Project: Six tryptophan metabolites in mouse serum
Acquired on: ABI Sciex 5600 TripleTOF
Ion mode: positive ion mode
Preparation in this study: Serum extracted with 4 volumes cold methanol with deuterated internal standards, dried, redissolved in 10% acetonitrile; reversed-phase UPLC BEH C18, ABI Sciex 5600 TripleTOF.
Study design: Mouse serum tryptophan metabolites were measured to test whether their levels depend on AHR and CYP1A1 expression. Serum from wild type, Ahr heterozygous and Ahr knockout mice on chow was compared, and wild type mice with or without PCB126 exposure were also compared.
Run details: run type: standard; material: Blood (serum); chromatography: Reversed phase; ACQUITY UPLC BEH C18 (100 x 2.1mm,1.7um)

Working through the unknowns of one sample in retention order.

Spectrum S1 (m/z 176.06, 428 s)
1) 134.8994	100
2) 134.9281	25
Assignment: Likely inorganic or metal-containing ion. A better scan would help confirm this.

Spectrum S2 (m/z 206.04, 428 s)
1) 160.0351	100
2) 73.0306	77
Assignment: Likely inorganic or metal-containing ion. A better scan would help confirm this.

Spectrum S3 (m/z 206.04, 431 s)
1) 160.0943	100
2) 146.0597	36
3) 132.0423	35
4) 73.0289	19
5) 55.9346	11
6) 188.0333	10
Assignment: Likely inorganic or metal-containing ion. A better scan would help confirm this. The spectrum may be mixed.

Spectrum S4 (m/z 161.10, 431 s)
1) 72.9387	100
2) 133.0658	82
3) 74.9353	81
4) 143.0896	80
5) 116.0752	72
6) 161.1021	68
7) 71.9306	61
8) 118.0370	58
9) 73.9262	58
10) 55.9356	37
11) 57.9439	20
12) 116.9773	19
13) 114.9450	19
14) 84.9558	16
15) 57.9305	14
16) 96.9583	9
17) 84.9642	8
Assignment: Likely inorganic or metal-containing ion. A better scan would help confirm this.

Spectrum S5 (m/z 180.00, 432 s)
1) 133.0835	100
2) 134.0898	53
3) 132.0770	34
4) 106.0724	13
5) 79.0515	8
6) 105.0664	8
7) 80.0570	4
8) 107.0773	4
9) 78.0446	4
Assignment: Likely inorganic or metal-containing ion. A better scan would help confirm this.

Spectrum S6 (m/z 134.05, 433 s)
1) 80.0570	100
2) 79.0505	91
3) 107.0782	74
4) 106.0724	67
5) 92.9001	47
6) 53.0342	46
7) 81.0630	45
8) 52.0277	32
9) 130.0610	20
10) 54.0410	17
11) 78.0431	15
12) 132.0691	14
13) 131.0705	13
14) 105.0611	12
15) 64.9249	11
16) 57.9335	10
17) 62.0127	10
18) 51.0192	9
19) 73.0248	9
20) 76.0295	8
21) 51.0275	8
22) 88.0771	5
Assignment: Likely inorganic or metal-containing ion. A better scan would help confirm this.

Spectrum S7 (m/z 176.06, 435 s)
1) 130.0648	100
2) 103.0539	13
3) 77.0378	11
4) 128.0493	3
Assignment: Likely inorganic or metal-containing ion. A better scan would help confirm this.

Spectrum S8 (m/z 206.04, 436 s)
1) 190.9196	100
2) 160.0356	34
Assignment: Likely inorganic or metal-containing ion. A better scan would help confirm this.

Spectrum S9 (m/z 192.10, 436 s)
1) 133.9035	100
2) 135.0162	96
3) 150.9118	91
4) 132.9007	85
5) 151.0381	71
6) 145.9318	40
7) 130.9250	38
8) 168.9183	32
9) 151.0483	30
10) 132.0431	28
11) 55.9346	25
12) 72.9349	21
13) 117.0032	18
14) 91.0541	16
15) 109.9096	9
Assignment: Likely inorganic or metal-containing ion. A better scan would help confirm this.

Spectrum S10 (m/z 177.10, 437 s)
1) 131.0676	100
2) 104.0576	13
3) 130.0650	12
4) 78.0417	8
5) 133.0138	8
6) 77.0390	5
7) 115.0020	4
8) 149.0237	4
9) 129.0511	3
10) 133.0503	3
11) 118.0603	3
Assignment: No annotation.

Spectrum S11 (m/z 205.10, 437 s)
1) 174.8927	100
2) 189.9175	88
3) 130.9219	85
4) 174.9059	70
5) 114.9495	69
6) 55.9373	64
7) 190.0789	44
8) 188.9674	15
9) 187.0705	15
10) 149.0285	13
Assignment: Likely inorganic or metal-containing ion. A better scan would help confirm this.

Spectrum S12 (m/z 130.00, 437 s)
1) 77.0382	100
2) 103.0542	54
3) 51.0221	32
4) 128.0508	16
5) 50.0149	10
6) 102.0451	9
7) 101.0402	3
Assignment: Likely inorganic or metal-containing ion. A better scan would help confirm this. The spectrum may be mixed.

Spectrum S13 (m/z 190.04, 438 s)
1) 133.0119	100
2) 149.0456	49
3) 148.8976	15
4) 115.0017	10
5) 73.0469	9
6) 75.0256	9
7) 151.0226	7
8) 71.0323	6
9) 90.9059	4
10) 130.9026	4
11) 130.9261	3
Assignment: Likely inorganic or metal-containing ion. A better scan would help confirm this.

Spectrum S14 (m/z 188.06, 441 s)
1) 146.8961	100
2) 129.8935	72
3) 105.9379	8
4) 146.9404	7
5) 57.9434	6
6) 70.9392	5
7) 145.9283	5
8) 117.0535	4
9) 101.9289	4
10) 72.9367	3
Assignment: Likely inorganic or metal-containing ion.

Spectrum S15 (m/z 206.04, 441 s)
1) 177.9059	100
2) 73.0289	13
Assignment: Likely inorganic or metal-containing ion.

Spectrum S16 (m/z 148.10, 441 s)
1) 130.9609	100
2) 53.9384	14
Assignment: Likely inorganic or metal-containing ion. A better scan would help confirm this.

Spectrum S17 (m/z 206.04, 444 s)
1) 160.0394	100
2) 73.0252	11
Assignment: Likely inorganic or metal-containing ion. A better scan would help confirm this.

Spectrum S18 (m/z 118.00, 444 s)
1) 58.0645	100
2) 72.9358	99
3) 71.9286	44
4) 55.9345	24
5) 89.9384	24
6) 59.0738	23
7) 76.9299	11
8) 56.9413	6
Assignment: Likely inorganic or metal-containing ion.

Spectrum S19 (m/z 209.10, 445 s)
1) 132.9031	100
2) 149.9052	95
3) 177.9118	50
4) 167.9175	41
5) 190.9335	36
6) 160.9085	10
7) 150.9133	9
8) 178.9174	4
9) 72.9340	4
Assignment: Likely inorganic or metal-containing ion.
